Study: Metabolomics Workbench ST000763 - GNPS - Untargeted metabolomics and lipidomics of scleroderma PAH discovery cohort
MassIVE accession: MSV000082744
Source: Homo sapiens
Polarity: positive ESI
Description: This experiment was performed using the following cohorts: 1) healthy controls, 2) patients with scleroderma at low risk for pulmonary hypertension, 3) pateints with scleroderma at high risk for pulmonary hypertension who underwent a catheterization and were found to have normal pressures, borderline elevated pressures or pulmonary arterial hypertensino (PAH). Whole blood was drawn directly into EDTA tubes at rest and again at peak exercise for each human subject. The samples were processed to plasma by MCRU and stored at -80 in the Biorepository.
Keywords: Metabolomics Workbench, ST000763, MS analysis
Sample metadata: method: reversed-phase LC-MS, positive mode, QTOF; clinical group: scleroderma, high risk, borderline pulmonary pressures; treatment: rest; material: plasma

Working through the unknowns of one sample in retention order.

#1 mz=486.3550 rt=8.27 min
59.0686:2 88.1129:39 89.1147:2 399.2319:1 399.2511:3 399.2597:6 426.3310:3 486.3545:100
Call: Tentative composition C28H49NNaO4+. This ion alone may not settle the call. Confidence 0.63.
Annotated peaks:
  88.1129 C5H14N+
  399.2511 C23H36NaO4+
  486.3545 C28H49NNaO4+ precursor

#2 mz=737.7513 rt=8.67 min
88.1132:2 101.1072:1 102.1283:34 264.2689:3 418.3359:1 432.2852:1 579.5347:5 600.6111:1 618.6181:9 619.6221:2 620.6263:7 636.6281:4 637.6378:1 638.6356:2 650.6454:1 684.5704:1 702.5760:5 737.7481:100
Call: By mass alone: 102.1283 C6H16N+. Tentative formulas, best first: C47H97N2O3+ (score 0.47, explains 50%).

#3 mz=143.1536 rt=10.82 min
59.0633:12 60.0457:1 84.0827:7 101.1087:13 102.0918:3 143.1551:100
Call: Tentative composition C8H19N2+. The call may need more than this one scan.

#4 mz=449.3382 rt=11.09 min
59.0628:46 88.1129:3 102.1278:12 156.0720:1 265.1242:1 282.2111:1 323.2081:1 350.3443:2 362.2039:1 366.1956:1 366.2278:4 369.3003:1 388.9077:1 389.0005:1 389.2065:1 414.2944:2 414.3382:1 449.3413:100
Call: By mass alone: 102.1278 C6H16N+, 88.1129 C5H14N+.

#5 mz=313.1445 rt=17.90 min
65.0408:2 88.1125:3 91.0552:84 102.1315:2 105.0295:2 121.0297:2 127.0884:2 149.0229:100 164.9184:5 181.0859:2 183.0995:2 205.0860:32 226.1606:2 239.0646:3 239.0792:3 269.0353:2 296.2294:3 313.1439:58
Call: Likely Benzyl butyl phthalate, CCCCOC(=O)c1ccccc1C(=O)OCc1ccccc1 or a close isomer (C19H20O4, [M+H]+). Class: Benzene and substituted derivatives. Confidence 0.81.
Annotated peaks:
  91.0552 C7H7+
  149.0229 C8H5O3+
  205.0860 C12H13O3+
  313.1439 C19H21O4+ precursor
Structure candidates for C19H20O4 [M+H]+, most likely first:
  Benzyl butyl phthalate, CCCCOC(=O)c1ccccc1C(=O)OCc1ccccc1 (0.45)
  none of these (0.55)

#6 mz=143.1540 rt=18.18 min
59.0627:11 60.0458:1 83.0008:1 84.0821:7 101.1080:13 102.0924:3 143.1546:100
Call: C8H19N2+; most likely C8H18N2 as [M+H]+. No structure assigned.

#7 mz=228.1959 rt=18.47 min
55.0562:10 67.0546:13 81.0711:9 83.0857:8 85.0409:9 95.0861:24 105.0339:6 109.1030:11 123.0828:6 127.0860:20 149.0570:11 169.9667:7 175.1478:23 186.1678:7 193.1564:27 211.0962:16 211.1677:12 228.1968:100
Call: Composition C13H26NO2+; not identified further.

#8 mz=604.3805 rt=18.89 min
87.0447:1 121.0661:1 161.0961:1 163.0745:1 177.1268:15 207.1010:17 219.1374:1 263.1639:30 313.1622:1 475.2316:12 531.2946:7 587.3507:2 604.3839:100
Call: [M+NH4]+ of C34H50O8; best candidate, uncertain: Cc1cc(CCC(=O)OCCOCCOCCOC(=O)CCc2cc(C)c(O)c(C(C)(C)C)c2)cc(C(C)(C)C)c1O. Class: Benzene and substituted derivatives. Confidence 0.68.
Annotated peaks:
  177.1268 C12H17O+
  207.1010 C12H15O3+
  219.1374 C14H19O2+
  263.1639 C16H23O3+
  475.2316 C26H35O8+
  531.2946 C30H43O8+
  604.3839 C34H54NO8+ precursor
Structure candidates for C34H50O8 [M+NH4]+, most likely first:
  Cc1cc(CCC(=O)OCCOCCOCCOC(=O)CCc2cc(C)c(O)c(C(C)(C)C)c2)cc(C(C)(C)C)c1O (0.68)
  Cc1cc(O)c(C(C)(C)C)cc1CCC(=O)OCCOCCOCCOC(=O)CCc1cc(C(C)(C)C)c(O)cc1C (0.05)
  none of these (0.27)
